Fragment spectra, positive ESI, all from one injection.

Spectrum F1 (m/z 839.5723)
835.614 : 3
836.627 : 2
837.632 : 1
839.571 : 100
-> Best ion formula, uncertain: C41H84NaO15+. Another ion of the same compound would help confirm this. RT = 6.5 min

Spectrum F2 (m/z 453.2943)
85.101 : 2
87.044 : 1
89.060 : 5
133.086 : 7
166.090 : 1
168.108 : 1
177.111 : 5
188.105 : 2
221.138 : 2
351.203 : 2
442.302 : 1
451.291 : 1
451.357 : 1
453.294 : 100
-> By mass alone: 133.086 C6H13O3+, 89.060 C4H9O2+, 87.044 C4H7O2+, 85.101 C6H13+. Possible markers: 133.086 (polyethylene glycol unit), 89.060 (polyethylene glycol unit). No formula scored well. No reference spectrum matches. RT = 6.5 min

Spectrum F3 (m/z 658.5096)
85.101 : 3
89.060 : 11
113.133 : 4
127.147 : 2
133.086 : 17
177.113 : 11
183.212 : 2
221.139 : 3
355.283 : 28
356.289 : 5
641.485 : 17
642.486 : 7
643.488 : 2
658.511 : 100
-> Tentatively C13-Alcohol-10-ethoxylate, CCCCCCCCCCCCCOCCOCCOCCOCCOCCOCCOCCOCCOCCOCCO or a related isomer (C33H68O11, [M+NH4]+). Class: Organooxygen compounds. (p = 0.51). RT = 6.6 min.
Peak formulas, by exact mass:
85.101 = C6H13+
89.060 = C4H9O2+
113.133 = C8H17+
127.147 = C9H19+
133.086 = C6H13O3+
221.139 = C10H21O5+
355.283 = C21H39O4+
641.485 = C33H69O11+
658.511 = C33H72NO11+ precursor
Possible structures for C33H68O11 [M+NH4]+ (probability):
C13-Alcohol-10-ethoxylate, CCCCCCCCCCCCCOCCOCCOCCOCCOCCOCCOCCOCCOCCOCCO, p=40%
CC(C)CCCCCCCCCCOCCOCCOCCOCCOCCOCCOCCOCCOCCOCCO, p=7%
not listed, p=53%

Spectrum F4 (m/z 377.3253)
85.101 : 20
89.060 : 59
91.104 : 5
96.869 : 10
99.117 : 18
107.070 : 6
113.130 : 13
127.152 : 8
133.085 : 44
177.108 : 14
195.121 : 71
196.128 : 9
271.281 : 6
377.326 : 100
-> Ion C21H45O5+, likely [M+H]+ of C21H44O5; structure open. Class: Organooxygen compounds. A better scan would help confirm this. (p = 0.85). RT = 6.5 min.
Peak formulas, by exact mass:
85.101 = C6H13+
99.117 = C7H15+
107.070 = C4H11O3+
377.326 = C21H45O5+ precursor
Possible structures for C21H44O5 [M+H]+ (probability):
2-[2-[2-(2-tridecoxyethoxy)ethoxy]ethoxy]ethanol, CCCCCCCCCCCCCOCCOCCOCCOCCO, p=46%
2-[2-[2-[2-(11-methyldodecoxy)ethoxy]ethoxy]ethoxy]ethanol, CC(C)CCCCCCCCCCOCCOCCOCCOCCO, p=3%
not listed, p=51%

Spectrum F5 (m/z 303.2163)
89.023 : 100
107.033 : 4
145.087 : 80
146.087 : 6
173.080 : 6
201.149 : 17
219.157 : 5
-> [M+H]+ of C16H30O5, probably dibutyl 2-butoxybutanedioate, CCCCOC(=O)CC(OCCCC)C(=O)OCCCC. (p = 0.71). RT = 6.6 min.
Peak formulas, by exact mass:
89.023 = C3H5O3+
145.087 = C7H13O3+
173.080 = C8H13O4+
201.149 = C11H21O3+
Possible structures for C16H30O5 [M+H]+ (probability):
dibutyl 2-butoxybutanedioate, CCCCOC(=O)CC(OCCCC)C(=O)OCCCC, p=71%
bis(2-methylpropyl) 2-(2-methylpropoxy)butanedioate, CC(C)COC(=O)CC(OCC(C)C)C(=O)OCC(C)C, p=3%
not listed, p=26%

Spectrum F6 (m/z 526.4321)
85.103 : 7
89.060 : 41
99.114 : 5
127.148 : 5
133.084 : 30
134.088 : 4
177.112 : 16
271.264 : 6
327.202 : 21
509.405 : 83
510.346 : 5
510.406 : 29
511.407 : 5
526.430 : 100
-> Ion C27H60NO8+, likely [M+NH4]+ of C27H56O8; structure open. Class: Organooxygen compounds. (p = 0.90). RT = 6.5 min.
Peak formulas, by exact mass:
127.148 = C9H19+
271.264 = C17H35O2+
327.202 = C14H31O8+
509.405 = C27H57O8+
526.430 = C27H60NO8+ precursor
Possible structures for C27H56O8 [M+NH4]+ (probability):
CCCCCCCCCCCCCOCCOCCOCCOCCOCCOCCOCCO, p=23%
CC(C)CCCCCCCCCCOCCOCCOCCOCCOCCOCCOCCO, p=16%
not listed, p=61%

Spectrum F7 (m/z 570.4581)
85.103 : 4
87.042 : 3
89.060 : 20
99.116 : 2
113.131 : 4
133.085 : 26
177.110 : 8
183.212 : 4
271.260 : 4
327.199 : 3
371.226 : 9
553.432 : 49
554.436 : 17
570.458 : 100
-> Best ion formula, uncertain: C29H64NO9+. This spectrum alone may not be enough to confirm it. (p = 0.58). RT = 6.5 min.
Peak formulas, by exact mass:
89.060 = C4H9O2+
99.116 = C7H15+
133.085 = C6H13O3+
183.212 = C13H27+
327.199 = C14H31O8+
371.226 = C16H35O9+
553.432 = C29H61O9+
570.458 = C29H64NO9+ precursor
Possible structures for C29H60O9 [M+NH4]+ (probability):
CCCCCCCCCCCCCOCCOCCOCCOCCOCCOCCOCCOCCO, p=22%
CC(C)CCCCCCCCCCOCCOCCOCCOCCOCCOCCOCCOCCO, p=6%
not listed, p=72%

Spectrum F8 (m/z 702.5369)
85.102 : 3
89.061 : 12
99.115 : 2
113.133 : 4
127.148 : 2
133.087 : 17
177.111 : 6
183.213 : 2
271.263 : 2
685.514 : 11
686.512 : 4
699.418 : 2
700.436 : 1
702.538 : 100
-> Best ion formula, uncertain: C35H76NO12+. A better scan would help confirm this. (p = 0.73). RT = 6.6 min.
Peak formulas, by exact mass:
85.102 = C6H13+
113.133 = C8H17+
127.148 = C9H19+
133.087 = C6H13O3+
177.111 = C8H17O4+
271.263 = C17H35O2+
702.538 = C35H76NO12+ precursor
Possible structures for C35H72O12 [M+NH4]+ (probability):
CCCCCCCCCCCCCOCCOCCOCCOCCOCCOCCOCCOCCOCCOCCOCCO, p=12%
not listed, p=88%

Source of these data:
Organism or sample type: Homo sapiens
Mass spectrometer: maXis
Preparation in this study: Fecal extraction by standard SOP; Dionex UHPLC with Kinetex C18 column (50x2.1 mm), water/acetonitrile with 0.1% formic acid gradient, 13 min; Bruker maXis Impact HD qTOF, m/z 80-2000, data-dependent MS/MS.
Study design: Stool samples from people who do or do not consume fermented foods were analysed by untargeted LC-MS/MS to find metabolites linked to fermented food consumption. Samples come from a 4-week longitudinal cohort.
Material: feces
Study: Danone fermentation study
MassIVE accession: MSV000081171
